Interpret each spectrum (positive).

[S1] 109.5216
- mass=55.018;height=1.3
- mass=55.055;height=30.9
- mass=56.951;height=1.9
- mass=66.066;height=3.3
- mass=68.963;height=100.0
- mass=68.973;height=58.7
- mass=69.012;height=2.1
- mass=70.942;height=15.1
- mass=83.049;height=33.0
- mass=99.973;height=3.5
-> Likely inorganic or metal-containing ion. Confidence 0.65.

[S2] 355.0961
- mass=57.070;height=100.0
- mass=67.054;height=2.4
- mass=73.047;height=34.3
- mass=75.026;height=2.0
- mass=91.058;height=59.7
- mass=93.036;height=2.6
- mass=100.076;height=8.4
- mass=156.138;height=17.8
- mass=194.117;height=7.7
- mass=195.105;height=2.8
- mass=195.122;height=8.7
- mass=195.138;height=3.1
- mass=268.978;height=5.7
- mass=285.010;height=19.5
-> Small ions: 100.076 C5H10NO+, 57.070 C4H9+.

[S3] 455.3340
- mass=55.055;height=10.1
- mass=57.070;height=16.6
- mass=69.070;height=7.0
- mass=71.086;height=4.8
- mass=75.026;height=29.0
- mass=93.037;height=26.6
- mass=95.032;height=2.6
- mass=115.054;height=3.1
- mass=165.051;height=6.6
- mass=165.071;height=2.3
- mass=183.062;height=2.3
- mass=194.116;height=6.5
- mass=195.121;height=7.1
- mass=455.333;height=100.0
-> Small ions: 115.054 C9H7+, 71.086 C5H11+, 69.070 C5H9+, 57.070 C4H9+, 55.055 C4H7+.

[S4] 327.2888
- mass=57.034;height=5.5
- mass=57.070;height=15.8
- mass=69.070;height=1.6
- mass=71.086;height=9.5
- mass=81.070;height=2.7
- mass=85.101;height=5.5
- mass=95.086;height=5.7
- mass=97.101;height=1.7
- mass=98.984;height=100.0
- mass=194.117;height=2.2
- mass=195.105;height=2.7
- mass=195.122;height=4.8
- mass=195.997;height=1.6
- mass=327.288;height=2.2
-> Peaks explained: 95.086 C7H11+, 71.086 C5H11+, 57.070 C4H9+. Best ion formula, uncertain: C20H39O3+. Much of the strong signal is not assigned to this ion.

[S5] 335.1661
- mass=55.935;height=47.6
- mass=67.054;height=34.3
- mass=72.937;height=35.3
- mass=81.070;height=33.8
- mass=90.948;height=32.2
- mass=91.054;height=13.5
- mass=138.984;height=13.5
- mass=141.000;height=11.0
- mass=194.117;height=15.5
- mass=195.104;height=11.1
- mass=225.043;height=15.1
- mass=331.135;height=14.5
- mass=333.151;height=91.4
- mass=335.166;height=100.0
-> Small ions: 91.054 C7H7+, 81.070 C6H9+, 67.054 C5H7+.

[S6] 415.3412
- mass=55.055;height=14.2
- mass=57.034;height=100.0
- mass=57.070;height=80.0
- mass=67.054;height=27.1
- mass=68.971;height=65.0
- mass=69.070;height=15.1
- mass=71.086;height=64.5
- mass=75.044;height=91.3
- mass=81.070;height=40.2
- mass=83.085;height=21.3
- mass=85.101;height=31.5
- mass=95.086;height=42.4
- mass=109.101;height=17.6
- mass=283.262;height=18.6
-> Assigned ions: 75.044 C3H7O2+, 57.070 C4H9+, 57.034 C3H5O+. Ion C24H47O5+, likely [M+H]+ of C24H46O5; structure open. Likely class: Glycerolipids. Confidence 0.79.
Chance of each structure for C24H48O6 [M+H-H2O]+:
- 3-(2,3-Dihydroxypropoxy)-2-hydroxypropyl stearate, CCCCCCCCCCCCCCCCCC(=O)OCC(O)COCC(O)CO (11%)
- [2-(2,3-dihydroxypropoxy)-3-hydroxypropyl] octadecanoate, CCCCCCCCCCCCCCCCCC(=O)OCC(CO)OCC(O)CO (3%)
- not listed (86%)

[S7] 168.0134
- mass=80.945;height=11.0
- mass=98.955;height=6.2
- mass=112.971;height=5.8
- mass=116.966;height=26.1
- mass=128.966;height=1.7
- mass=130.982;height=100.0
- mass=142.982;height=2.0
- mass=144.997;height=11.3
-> Likely inorganic or metal-containing ion. Confidence 0.80.

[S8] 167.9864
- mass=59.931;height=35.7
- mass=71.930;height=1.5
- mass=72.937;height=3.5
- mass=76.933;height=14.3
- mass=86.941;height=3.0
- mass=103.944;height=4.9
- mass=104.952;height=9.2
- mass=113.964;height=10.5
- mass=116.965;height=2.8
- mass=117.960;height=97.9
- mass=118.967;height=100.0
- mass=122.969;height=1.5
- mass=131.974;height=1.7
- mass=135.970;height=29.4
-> Likely inorganic or metal-containing ion. Confidence 0.80.
